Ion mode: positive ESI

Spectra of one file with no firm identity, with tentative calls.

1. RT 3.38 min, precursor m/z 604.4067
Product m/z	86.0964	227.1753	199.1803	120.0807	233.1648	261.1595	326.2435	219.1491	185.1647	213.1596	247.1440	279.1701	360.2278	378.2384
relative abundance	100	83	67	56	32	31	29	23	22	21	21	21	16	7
ion	C5H12N+	C12H23N2O2+	C11H23N2O+	C8H10N+	C14H21N2O+	C15H21N2O2+	C17H32N3O3+	C13H19N2O+	C10H21N2O+	C11H21N2O2+	C14H19N2O2+	C15H23N2O3+	C20H30N3O3+	C20H32N3O4+
Call: Tentatively CC(C)CC(N)C(=O)NC(CC(C)C)C(=O)NC(C(=O)NC(CC(C)C)C(=O)NC(Cc1ccccc1)C(=O)O)C(C)C or a related isomer (C32H53N5O6, [M+H]+). Confidence 0.52.

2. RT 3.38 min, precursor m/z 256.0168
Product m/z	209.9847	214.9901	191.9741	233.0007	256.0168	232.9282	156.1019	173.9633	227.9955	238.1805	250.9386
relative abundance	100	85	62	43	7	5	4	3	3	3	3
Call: Likely inorganic or metal-containing ion. Confidence 0.80.

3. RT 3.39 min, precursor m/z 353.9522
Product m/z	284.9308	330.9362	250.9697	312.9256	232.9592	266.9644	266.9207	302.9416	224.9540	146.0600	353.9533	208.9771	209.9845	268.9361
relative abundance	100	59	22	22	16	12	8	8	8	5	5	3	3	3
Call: Likely inorganic or metal-containing ion. Confidence 0.65.

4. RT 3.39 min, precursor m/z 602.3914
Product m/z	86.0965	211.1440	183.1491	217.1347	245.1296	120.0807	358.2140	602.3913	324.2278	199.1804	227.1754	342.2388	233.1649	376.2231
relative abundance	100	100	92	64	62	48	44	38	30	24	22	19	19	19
ion	C5H12N+	C11H19N2O2+	C10H19N2O+	-	-	C8H10N+	C22H30O4+•	precursor	C17H30N3O3+	C11H23N2O+	C12H23N2O2+	C17H32N3O4+	C14H21N2O+	C20H30N3O4+
Call: Likely formula C32H51N5O6 ([M+H]+, ion C32H52N5O6+). Confidence 0.89.

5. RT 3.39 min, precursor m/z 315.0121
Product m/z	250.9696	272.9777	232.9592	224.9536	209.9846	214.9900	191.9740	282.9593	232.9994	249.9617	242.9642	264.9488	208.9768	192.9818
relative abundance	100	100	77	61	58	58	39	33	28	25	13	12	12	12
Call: Likely inorganic or metal-containing ion. Confidence 0.80.

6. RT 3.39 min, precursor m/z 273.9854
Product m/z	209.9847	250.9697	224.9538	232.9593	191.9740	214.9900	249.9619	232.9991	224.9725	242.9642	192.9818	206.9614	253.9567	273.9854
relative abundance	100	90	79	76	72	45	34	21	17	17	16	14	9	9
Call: Likely inorganic or metal-containing ion. Confidence 0.80.

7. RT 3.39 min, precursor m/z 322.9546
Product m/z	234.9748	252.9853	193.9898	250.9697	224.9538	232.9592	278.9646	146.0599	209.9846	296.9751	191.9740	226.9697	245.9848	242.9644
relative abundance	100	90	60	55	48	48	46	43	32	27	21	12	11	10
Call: Likely inorganic or metal-containing ion. Confidence 0.80.

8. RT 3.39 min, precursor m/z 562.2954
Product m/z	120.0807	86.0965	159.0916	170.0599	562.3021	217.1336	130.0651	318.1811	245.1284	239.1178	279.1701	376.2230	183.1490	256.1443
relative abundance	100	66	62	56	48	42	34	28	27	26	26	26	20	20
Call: Low-mass fragments fit 159.0916 C10H11N2+, 130.0651 C9H8N+, 120.0807 C8H10N+, 86.0965 C5H12N+. Tentative formulas, best first: C29H44N3O6S+ (100% of fragment height). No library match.

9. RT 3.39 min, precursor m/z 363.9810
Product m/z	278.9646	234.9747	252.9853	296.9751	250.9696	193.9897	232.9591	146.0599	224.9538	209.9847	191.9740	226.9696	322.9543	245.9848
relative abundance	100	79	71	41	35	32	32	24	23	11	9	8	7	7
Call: Likely inorganic or metal-containing ion. Confidence 0.80.

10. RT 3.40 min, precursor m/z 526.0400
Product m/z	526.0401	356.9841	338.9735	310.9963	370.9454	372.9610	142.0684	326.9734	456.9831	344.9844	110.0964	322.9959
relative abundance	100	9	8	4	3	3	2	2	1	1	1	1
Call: Likely inorganic or metal-containing ion. Confidence 0.80.

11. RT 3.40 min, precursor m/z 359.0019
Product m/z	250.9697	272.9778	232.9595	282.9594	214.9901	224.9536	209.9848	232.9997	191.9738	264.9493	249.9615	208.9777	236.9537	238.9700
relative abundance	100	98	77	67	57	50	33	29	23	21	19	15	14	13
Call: Likely inorganic or metal-containing ion. Confidence 0.65.

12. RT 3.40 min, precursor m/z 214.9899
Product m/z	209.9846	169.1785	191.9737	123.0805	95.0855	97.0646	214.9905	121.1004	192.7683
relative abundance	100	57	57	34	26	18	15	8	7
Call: No confident formula. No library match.

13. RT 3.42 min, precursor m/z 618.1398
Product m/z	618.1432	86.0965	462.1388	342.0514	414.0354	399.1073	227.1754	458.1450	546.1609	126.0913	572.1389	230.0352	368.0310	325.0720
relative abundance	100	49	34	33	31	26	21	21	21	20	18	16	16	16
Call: Low-mass fragments fit 126.0913 C7H12NO+, 86.0965 C5H12N+. No confident formula. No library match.

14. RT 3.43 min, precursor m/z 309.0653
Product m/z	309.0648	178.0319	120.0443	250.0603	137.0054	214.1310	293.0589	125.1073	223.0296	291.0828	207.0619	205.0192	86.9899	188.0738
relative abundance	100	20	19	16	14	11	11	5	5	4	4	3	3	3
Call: No confident formula. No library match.

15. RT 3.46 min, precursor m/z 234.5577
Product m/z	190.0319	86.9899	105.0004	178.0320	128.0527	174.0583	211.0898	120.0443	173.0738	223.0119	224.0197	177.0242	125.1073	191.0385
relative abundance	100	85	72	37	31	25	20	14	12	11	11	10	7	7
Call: No confident formula. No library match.

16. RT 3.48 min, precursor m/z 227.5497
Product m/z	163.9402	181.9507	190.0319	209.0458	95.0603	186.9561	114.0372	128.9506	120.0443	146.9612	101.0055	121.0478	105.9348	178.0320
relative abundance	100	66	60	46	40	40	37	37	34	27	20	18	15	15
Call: No confident formula. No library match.

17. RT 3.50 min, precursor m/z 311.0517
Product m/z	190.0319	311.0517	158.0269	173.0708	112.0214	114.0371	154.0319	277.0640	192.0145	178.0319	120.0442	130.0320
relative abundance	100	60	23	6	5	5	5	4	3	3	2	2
ion	C10H8NOS+ loss of C3H7NO2S	precursor	C6H8NO2S+ loss of C7H7NOS	C10H9N2O+ loss of C3H6O2S2	C5H6NS+ loss of C8H9NO3S	C5H8NS+ loss of C8H7NO3S	C7H8NOS+ loss of C6H7NO2S	C13H13N2O3S+ loss of H2S	-	-	-	-
Call: [M+H]+ of C13H14N2O3S2, probably O=C(O)C1CSC(C2CSC(c3ccccc3O)=N2)N1. Confidence 0.76.
Possible structures for C13H14N2O3S2 [M+H]+ (probability): O=C(O)C1CSC(C2CSC(c3ccccc3O)=N2)N1 0.76 | something else 0.24

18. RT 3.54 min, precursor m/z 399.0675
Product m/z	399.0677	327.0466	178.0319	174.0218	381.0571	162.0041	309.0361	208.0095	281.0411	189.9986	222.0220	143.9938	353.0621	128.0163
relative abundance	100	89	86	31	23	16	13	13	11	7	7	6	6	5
ion	precursor	C13H15N2O4S2+ loss of C3H4O2	C9H8NOS+	C6H8NO3S+	C16H17N2O5S2+ loss of H2O	-	C13H13N2O3S2+ loss of C3H6O3	C6H10NO3S2+ loss of C10H9NO3	C12H13N2O2S2+ loss of C4H6O4	C6H8NO2S2+	C10H8NO3S+ loss of C6H11NO3S	C5H6NS2+	C15H17N2O4S2+ loss of CH2O2	C5H6NOS+
Call: Likely formula C16H18N2O6S2 ([M+H]+, ion C16H19N2O6S2+). Likely class: Carboxylic acids and derivatives. Confidence 0.78.

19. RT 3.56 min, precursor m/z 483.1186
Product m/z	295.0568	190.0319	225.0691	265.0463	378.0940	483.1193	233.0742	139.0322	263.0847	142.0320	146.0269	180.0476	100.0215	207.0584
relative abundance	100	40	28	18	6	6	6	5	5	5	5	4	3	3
ion	C13H15N2O2S2+ loss of C7H12N2O2S	C10H8NOS+	-	C12H13N2OS2+	C17H20N3O3S2+ loss of C3H7NOS	precursor	C12H13N2OS+	C6H7N2S+	C13H15N2O2S+	C6H8NOS+	C5H8NO2S+	C9H10NOS+	-	-
Call: Likely formula C20H26N4O4S3 ([M+H]+, ion C20H27N4O4S3+). Confidence 0.86.

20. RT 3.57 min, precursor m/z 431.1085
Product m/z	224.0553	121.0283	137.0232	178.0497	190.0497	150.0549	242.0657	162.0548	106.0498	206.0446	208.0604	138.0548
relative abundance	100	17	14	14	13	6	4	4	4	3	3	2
ion	C10H10NO5+	C7H5O2+	C7H5O3+	C9H8NO3+	C10H8NO3+	C8H8NO2+	C10H12NO6+ loss of C10H7NO3	-	-	-	-	-
Call: Likely formula C20H18N2O9 ([M+H]+, ion C20H19N2O9+). Confidence 0.87.

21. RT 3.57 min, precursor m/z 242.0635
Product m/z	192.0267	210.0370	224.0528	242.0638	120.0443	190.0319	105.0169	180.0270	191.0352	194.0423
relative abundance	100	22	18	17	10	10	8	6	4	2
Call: Mass differences fit H2O to 224.0528, CH4O to 210.0370. Tentative formulas, best first: C8H13NNaO6+ (81% of fragment height). The first would be C8H13NO6 as [M+Na]+. If C8H13NNaO6+: fragments: 224.0528 C8H11NNaO5+, 210.0370 C7H9NNaO5+, 190.0319 C4H9NNaO6+, 180.0270 C6H7NNaO4+, 120.0443 C7H6NO+. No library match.

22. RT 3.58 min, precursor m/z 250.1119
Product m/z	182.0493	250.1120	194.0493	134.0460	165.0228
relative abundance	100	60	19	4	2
ion	C6H8N5S+ loss of C5H8	precursor	C7H8N5S+ loss of C4H8	-	-
Call: [M+H]+ of C11H15N5S; best candidate, uncertain: N-(3-methylbut-2-enyl)-2-methylsulfanyl-7H-purin-6-amine, CSc1nc(NCC=C(C)C)c2[nH]cnc2n1. Confidence 0.61.
Possible structures for C11H15N5S [M+H]+ (probability): N-(3-methylbut-2-enyl)-2-methylsulfanyl-7H-purin-6-amine, CSc1nc(NCC=C(C)C)c2[nH]cnc2n1 0.61 | something else 0.39

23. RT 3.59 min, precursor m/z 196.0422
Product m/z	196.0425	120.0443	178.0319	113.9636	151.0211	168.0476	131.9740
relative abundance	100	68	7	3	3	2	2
ion	precursor	C7H6NO+ loss of C2H4OS	C9H8NOS+ loss of H2O	C3NO2S+ loss of C6H10	C8H7OS+ loss of CH3NO	-	-
Call: Best ion formula, uncertain: C9H10NO2S+. Confidence 0.78.
Possible structures for C9H9NO2S [M+H]+ (probability): Oc1ccccc1C1=NC(O)CS1 (in silico) 0.17 | something else 0.83

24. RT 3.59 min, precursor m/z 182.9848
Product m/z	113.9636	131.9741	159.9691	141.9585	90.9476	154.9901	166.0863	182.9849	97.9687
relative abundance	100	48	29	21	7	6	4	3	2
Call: Likely inorganic or metal-containing ion. Confidence 0.80.

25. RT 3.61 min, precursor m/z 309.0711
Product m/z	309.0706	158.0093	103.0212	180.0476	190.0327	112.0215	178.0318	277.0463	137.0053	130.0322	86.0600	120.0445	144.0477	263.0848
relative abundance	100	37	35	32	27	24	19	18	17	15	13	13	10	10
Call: Low-mass fragments fit 86.0600 C4H8NO+. No confident formula. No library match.

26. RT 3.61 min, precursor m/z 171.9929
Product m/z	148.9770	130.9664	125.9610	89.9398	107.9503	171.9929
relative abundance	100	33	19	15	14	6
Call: Likely inorganic or metal-containing ion. Confidence 0.80.

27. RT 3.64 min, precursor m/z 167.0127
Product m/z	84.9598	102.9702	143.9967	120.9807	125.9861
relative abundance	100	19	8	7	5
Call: Likely calcium adduct ion: CaC5H7N2O2+. Confidence 0.89.

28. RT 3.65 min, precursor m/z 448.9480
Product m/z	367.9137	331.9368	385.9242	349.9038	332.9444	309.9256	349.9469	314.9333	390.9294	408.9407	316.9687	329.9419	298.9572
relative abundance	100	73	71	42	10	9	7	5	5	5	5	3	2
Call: Likely inorganic or metal-containing ion. Confidence 0.65.

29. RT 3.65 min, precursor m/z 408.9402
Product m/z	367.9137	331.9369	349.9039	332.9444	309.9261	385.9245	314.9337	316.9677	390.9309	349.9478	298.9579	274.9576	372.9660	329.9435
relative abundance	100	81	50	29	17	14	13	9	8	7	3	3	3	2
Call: Likely inorganic or metal-containing ion. Confidence 0.65.
